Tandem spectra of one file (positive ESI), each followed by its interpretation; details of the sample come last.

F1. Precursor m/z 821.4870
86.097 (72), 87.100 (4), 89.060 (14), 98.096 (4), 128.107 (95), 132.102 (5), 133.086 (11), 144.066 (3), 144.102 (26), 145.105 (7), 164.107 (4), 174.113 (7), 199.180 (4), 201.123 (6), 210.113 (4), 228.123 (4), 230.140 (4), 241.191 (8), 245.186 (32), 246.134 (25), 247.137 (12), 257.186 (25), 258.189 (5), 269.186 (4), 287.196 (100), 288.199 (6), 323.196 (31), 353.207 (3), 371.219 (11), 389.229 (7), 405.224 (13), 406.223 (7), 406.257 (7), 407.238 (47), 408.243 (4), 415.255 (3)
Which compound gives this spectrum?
Fragments with one fitting formula: 174.113 C8H16NO3+, 144.102 C7H14NO2+, 132.102 C6H14NO2+, 128.107 C7H14NO+, 89.060 C4H9O2+, 86.097 C5H12N+. Commonly read as 86.097 (leucine or isoleucine immonium), though other structures fit. No formula scored well. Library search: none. tR 2.6 min.

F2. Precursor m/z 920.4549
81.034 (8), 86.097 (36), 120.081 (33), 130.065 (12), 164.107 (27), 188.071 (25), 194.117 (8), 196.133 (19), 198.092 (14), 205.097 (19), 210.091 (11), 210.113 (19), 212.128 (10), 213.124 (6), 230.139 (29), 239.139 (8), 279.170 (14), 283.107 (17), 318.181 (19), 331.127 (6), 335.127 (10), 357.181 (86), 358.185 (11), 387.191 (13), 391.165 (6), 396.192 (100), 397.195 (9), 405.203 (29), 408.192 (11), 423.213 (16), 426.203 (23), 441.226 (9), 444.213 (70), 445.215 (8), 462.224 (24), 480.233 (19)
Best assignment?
Tentative composition C50H62N7O10+. tR 2.7 min.
Peak formulas, by exact mass: 318.181: C17H24N3O3+; 283.107: C16H15N2O3+; 279.170: C15H23N2O3+; 239.139: C12H19N2O3+; 230.139: C11H20NO4+; 213.124: C10H17N2O3+; 212.128: C11H18NO3+; 210.113: C11H16NO3+; 210.091: C14H12NO+; 205.097: C11H13N2O2+; 198.092: C13H12NO+; 196.133: C11H18NO2+; 194.117: C11H16NO2+; 188.071: C11H10NO2+; 164.107: C10H14NO+; 130.065: C9H8N+; 120.081: C8H10N+; 86.097: C5H12N+; 81.034: C5H5O+

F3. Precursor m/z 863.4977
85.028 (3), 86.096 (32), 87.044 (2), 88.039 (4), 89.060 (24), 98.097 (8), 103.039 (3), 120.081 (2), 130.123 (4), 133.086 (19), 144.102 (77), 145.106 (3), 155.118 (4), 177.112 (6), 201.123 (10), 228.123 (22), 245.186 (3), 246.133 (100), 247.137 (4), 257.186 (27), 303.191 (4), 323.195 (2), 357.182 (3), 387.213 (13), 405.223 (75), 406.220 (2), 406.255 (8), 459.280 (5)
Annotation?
Fragments with one fitting formula: 144.102 C7H14NO2+, 98.097 C6H12N+, 89.060 C4H9O2+, 86.096 C5H12N+. Commonly read as 89.060 (polyethylene glycol unit), 86.096 (leucine or isoleucine immonium), though other structures fit. No formula scored well. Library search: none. tR 2.8 min.

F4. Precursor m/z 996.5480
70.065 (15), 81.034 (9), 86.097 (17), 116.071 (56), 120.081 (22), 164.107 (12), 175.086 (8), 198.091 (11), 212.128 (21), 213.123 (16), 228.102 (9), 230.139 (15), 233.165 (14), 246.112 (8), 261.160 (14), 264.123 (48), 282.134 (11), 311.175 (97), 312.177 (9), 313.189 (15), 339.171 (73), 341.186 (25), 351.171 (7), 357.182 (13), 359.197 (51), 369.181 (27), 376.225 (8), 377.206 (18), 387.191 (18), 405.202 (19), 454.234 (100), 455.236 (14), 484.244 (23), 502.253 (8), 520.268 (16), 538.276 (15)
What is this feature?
Fragments with one fitting formula: 164.107 C10H14NO+, 120.081 C8H10N+, 116.071 C5H10NO2+, 86.097 C5H12N+, 81.034 C5H5O+, 70.065 C4H8N+. Commonly read as 120.081 (phenylalanine immonium), 86.097 (leucine or isoleucine immonium), 70.065 (proline immonium), though other structures fit. No formula scored well. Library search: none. tR 2.8 min.

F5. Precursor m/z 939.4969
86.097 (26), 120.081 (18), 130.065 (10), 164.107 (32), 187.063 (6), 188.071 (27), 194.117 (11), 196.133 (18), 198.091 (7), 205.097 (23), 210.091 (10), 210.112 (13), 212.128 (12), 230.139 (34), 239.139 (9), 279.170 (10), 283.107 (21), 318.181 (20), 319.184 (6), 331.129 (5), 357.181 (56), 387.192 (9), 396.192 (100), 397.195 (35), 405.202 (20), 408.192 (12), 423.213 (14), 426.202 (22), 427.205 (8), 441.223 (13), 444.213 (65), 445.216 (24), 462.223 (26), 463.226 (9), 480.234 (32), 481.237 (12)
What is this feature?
Fragments with one fitting formula: 164.107 C10H14NO+, 130.065 C9H8N+, 120.081 C8H10N+, 86.097 C5H12N+. Commonly read as 120.081 (phenylalanine immonium), 86.097 (leucine or isoleucine immonium), though other structures fit. No formula scored well. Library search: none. tR 2.7 min.

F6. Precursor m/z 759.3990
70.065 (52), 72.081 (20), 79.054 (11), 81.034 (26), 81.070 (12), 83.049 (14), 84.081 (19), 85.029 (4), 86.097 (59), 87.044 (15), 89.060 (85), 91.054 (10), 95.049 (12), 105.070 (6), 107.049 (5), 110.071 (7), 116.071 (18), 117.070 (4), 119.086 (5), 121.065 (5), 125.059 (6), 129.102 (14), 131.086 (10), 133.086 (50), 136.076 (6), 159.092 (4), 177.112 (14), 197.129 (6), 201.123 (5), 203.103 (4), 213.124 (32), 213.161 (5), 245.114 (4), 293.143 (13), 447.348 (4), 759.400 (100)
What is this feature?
Tentative composition C31H55N10O12+. This spectrum alone may not be enough to confirm it. tR 2.9 min.
Peak formulas, by exact mass: 759.400: precursor; 213.161: C11H21N2O2+; 213.124: C10H17N2O3+; 203.103: C8H15N2O4+; 201.123: C9H17N2O3+; 197.129: C10H17N2O2+; 177.112: C8H17O4+; 159.092: C10H11N2+; 136.076: C8H10NO+; 131.086: C10H11+; 129.102: C6H13N2O+; 125.059: C7H9O2+; 121.065: C8H9O+; 119.086: C9H11+; 117.070: C9H9+; 116.071: C5H10NO2+; 110.071: C5H8N3+; 107.049: C7H7O+; 105.070: C8H9+; 95.049: C6H7O+; 91.054: C7H7+; 89.060: C4H9O2+; 87.044: C4H7O2+; 86.097: C5H12N+; 85.029: C4H5O2+; 84.081: C5H10N+; 83.049: C5H7O+; 81.070: C6H9+; 81.034: C5H5O+; 79.054: C6H7+; 72.081: C4H10N+; 70.065: C4H8N+

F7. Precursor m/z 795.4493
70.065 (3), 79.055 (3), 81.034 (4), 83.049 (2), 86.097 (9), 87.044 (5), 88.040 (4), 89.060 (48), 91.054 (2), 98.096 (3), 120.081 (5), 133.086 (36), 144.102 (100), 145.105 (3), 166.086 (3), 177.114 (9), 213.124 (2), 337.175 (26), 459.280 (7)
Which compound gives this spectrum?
Fragments with one fitting formula: 144.102 C7H14NO2+, 89.060 C4H9O2+, 86.097 C5H12N+. Commonly read as 89.060 (polyethylene glycol unit), though other structures fit. No formula scored well. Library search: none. tR 2.8 min.

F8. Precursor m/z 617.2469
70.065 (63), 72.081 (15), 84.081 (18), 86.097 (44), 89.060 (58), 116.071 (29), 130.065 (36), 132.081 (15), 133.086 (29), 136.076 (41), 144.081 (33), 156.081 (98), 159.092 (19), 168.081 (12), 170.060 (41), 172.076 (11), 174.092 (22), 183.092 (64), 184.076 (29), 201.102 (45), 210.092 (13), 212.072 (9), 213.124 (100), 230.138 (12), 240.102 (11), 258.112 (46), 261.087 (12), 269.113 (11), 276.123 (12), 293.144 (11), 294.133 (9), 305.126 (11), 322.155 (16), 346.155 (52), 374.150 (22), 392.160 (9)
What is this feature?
Neutral losses: C12H20O10 to 293.144. Fragments with one fitting formula: 159.092 C10H11N2+, 156.081 C11H10N+, 144.081 C10H10N+, 136.076 C8H10NO+, 132.081 C9H10N+, 130.065 C9H8N+, 116.071 C5H10NO2+, 89.060 C4H9O2+, 86.097 C5H12N+, 84.081 C5H10N+, 72.081 C4H10N+, 70.065 C4H8N+. Commonly read as 159.092 (tryptophan immonium), 136.076 (tyrosine immonium), 130.065 (indole methylene), though other structures fit. No formula scored well. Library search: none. tR 3.0 min.

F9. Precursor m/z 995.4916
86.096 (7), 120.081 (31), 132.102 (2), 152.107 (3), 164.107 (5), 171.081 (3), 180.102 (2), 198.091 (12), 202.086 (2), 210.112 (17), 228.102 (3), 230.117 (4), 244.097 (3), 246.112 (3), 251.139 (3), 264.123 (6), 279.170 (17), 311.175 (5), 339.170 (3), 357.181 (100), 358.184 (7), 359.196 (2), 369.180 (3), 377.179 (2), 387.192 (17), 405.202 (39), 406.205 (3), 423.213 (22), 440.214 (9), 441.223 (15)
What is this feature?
Fragments with one fitting formula: 120.081 C8H10N+, 86.096 C5H12N+. Commonly read as 120.081 (phenylalanine immonium), though other structures fit. No formula scored well. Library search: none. tR 2.7 min.

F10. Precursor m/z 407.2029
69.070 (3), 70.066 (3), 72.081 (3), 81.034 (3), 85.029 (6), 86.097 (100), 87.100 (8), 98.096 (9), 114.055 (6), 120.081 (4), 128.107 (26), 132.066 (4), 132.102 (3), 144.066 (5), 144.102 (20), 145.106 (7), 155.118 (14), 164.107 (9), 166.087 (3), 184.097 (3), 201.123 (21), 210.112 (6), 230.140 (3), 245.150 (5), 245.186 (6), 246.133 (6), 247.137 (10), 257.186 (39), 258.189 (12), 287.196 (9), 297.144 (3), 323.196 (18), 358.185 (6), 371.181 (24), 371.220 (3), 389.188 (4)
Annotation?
Neutral losses: 2 H2O to 371.181. Fragments with one fitting formula: 164.107 C10H14NO+, 155.118 C8H15N2O+, 144.102 C7H14NO2+, 128.107 C7H14NO+, 114.055 C5H8NO2+, 98.096 C6H12N+, 86.097 C5H12N+, 85.029 C4H5O2+. Commonly read as 86.097 (leucine or isoleucine immonium), though other structures fit. Formula candidates: C17H31N2O9+, score 0.40. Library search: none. tR 2.7 min.

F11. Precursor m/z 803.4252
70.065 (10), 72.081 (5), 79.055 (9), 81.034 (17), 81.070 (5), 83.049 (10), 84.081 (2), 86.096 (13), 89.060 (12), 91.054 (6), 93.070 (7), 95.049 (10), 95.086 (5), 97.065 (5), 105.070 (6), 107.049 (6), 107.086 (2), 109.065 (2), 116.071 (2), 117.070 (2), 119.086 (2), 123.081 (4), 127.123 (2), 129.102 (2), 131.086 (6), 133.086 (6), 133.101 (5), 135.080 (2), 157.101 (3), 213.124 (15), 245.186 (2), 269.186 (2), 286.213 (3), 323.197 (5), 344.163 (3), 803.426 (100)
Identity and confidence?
Fragments with one fitting formula: 157.101 C12H13+, 131.086 C10H11+, 129.102 C6H13N2O+, 127.123 C7H15N2+, 123.081 C8H11O+, 119.086 C9H11+, 117.070 C9H9+, 116.071 C5H10NO2+, 109.065 C7H9O+, 107.086 C8H11+, 107.049 C7H7O+, 105.070 C8H9+, 97.065 C6H9O+, 95.086 C7H11+, 95.049 C6H7O+, 93.070 C7H9+, 91.054 C7H7+, 89.060 C4H9O2+, 86.096 C5H12N+, 84.081 C5H10N+, 83.049 C5H7O+, 81.070 C6H9+, 81.034 C5H5O+, 79.055 C6H7+, 72.081 C4H10N+, 70.065 C4H8N+. Commonly read as 91.054 (benzyl or tropylium), 89.060 (polyethylene glycol unit), 86.096 (leucine or isoleucine immonium), though other structures fit. No formula scored well. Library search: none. tR 3.0 min.

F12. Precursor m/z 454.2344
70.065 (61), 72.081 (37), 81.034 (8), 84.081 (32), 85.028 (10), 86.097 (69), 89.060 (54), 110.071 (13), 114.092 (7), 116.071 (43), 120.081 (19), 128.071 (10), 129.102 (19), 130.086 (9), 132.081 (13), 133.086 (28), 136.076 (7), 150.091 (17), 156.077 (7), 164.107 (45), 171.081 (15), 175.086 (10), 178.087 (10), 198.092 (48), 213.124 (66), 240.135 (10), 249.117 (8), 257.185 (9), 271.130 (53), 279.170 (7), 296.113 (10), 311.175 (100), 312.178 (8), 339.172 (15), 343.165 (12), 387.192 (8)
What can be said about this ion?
Fragments with one fitting formula: 164.107 C10H14NO+, 150.091 C9H12NO+, 136.076 C8H10NO+, 132.081 C9H10N+, 130.086 C6H12NO2+, 129.102 C6H13N2O+, 128.071 C6H10NO2+, 120.081 C8H10N+, 116.071 C5H10NO2+, 114.092 C6H12NO+, 110.071 C5H8N3+, 89.060 C4H9O2+, 86.097 C5H12N+, 85.028 C4H5O2+, 84.081 C5H10N+, 81.034 C5H5O+, 72.081 C4H10N+, 70.065 C4H8N+. Commonly read as 120.081 (phenylalanine immonium), 89.060 (polyethylene glycol unit), 86.097 (leucine or isoleucine immonium), though other structures fit. Formula candidates: C25H32N3O5+, score 0.13. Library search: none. tR 2.9 min.

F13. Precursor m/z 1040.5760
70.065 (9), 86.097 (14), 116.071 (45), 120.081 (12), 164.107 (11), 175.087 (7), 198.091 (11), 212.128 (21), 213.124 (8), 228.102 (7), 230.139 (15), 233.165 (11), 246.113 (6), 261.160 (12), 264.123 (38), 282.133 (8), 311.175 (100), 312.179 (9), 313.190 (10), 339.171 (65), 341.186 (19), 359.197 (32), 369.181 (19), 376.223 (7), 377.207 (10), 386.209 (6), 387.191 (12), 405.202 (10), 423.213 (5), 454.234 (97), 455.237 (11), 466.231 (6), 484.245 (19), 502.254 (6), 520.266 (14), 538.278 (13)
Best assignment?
Fragments with one fitting formula: 164.107 C10H14NO+, 120.081 C8H10N+, 116.071 C5H10NO2+, 86.097 C5H12N+, 70.065 C4H8N+. No formula scored well. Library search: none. tR 2.9 min.

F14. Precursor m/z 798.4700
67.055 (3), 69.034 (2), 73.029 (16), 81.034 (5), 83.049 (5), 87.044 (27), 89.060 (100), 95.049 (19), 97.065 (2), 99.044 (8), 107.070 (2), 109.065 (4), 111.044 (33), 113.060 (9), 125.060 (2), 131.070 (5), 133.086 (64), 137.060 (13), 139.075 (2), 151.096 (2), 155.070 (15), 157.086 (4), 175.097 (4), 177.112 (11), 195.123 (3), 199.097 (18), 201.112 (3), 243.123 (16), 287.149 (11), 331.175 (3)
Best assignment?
Fragments with one fitting formula: 155.070 C8H11O3+, 113.060 C6H9O2+, 111.044 C6H7O2+, 99.044 C5H7O2+, 95.049 C6H7O+, 89.060 C4H9O2+, 87.044 C4H7O2+, 83.049 C5H7O+, 81.034 C5H5O+, 73.029 C3H5O2+. Commonly read as 89.060 (polyethylene glycol unit), though other structures fit. No formula scored well. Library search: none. tR 3.0 min.

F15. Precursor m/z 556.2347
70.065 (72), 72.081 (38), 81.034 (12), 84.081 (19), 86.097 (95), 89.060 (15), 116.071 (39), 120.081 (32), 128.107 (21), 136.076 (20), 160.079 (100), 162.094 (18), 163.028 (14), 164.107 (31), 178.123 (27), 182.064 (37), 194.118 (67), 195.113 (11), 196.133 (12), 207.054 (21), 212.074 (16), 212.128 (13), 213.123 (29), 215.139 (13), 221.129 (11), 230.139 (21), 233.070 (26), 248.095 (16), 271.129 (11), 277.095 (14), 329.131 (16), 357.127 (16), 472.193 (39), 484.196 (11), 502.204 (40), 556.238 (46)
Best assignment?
Neutral losses: 3 H2O to 502.204. Fragments with one fitting formula: 164.107 C10H14NO+, 136.076 C8H10NO+, 128.107 C7H14NO+, 120.081 C8H10N+, 116.071 C5H10NO2+, 89.060 C4H9O2+, 86.097 C5H12N+, 84.081 C5H10N+, 81.034 C5H5O+, 72.081 C4H10N+, 70.065 C4H8N+. Commonly read as 136.076 (tyrosine immonium), 120.081 (phenylalanine immonium), 89.060 (polyethylene glycol unit), though other structures fit. No formula scored well. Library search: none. tR 2.9 min.

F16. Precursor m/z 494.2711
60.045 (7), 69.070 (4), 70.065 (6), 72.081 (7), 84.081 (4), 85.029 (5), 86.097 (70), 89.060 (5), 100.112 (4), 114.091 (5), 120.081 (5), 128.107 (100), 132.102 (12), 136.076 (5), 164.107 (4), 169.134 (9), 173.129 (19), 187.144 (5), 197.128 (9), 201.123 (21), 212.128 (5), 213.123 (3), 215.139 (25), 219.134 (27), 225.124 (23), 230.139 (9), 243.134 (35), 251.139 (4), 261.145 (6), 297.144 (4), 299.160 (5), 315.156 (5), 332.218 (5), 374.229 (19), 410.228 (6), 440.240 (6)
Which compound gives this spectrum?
C21H40N3O10+; most likely C21H39N3O10 as [M+H]+. No structure assigned. tR 3.0 min.
Peak formulas, by exact mass: 440.240: C21H34N3O7+ (3 H2O lost); 410.228: C20H32N3O6+ (CH8O4 lost); 374.229: C17H32N3O6+ (C4H8O4 lost); 332.218: C15H30N3O5+ (C6H10O5 lost); 315.156: C14H23N2O6+ (C7H17NO4 lost); 299.160: C14H23N2O5+ (C7H17NO5 lost); 261.145: C11H21N2O5+; 243.134: C11H19N2O4+; 230.139: C11H20NO4+; 225.124: C11H17N2O3+; 219.134: C9H19N2O4+; 215.139: C10H19N2O3+; 212.128: C11H18NO3+; 201.123: C9H17N2O3+; 197.128: C10H17N2O2+; 187.144: C9H19N2O2+; 173.129: C8H17N2O2+; 169.134: C9H17N2O+; 136.076: C8H10NO+; 132.102: C6H14NO2+; 128.107: C7H14NO+; 120.081: C8H10N+; 114.091: C6H12NO+; 89.060: C4H9O2+; 86.097: C5H12N+; 85.029: C4H5O2+; 72.081: C4H10N+; 70.065: C4H8N+; 60.045: C2H6NO+

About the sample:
Sample origin: Homo sapiens
Mass spectrometer: Q Exactive
Study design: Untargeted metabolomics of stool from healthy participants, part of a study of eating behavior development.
Sample metadata: clinical group: healthy; extract: ethanol-water (9:1); method: C18 RP-UHPLC, Q Exactive, positive mode; material: stool
Study: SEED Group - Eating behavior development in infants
Tags: Metabolomics
MassIVE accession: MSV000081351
